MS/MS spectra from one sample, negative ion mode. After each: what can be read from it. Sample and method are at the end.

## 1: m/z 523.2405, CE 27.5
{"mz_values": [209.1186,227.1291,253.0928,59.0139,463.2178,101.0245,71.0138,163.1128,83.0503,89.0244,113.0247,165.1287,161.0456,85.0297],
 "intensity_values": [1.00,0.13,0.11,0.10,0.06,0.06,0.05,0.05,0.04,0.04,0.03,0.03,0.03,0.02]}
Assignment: Candidate ion formulas, none certain: C23H39O13- 0.76; C24H35N4O9- 0.11. If C23H39O13-: peaks explained: 463.2178 C21H35O11-, 253.0928 C9H17O8-, 227.1291 C12H19O4-, 209.1186 C12H17O3-, 163.1128 C11H15O-, 101.0245 C4H5O3-, 89.0244 C3H5O3-, 83.0503 C5H7O-, 71.0138 C3H3O2-, 59.0139 C2H3O2-.

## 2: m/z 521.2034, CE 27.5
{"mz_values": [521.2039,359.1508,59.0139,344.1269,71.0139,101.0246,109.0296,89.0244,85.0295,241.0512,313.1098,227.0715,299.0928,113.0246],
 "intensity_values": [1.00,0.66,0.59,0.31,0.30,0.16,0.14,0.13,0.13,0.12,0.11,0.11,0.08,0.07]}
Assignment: [M-H]- of C26H34O11; probably Isolariciresinol 9-O-glucoside, COc1cc(C2c3cc(O)c(OC)cc3CC(COC3OC(CO)C(O)C(O)C3O)C2CO)ccc1O or a near isomer. Class: Lignan glycosides. Confidence 0.89.
Assigned peaks: 521.2039 C26H33O11- precursor; 359.1508 C20H23O6- (loss of C6H10O5); 344.1269 C19H20O6-•; 313.1098 C18H17O5-; 299.0928 C17H15O5-; 241.0512 C14H9O4-; 227.0715 C14H11O3-; 113.0246 C5H5O3-; 109.0296 C6H5O2-; 101.0246 C4H5O3-; 89.0244 C3H5O3-; 85.0295 C4H5O2-; 71.0139 C3H3O2-; 59.0139 C2H3O2-
Chance of each structure for C26H34O11 [M-H]-: Isolariciresinol 9-O-glucoside, COc1cc(C2c3cc(O)c(OC)cc3CC(COC3OC(CO)C(O)C(O)C3O)C2CO)ccc1O, p=9%; Isolariciresinol 9'-O-glucoside, COc1cc(C2c3cc(O)c(OC)cc3CC(CO)C2COC2OC(CO)C(O)C(O)C2O)ccc1O, p=6%; something else, p=85%

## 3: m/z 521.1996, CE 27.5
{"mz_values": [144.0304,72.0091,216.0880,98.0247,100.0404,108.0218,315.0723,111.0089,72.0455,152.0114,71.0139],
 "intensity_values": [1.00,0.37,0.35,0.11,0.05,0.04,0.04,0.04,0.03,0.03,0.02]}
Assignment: Candidate ion formulas, none certain: C21H33N2O13- 0.57. If C21H33N2O13-: fragments: 216.0880 C9H14NO5-, 144.0304 C5H6NO4-, 100.0404 C4H6NO2-, 98.0247 C4H4NO2-, 72.0091 C2H2NO2-.

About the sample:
Source given for the study: Cercis glabra
Instrument: Q Exactive
Title: Reference metabolome of Cercis glabra, several tissues, redundant spectra removed
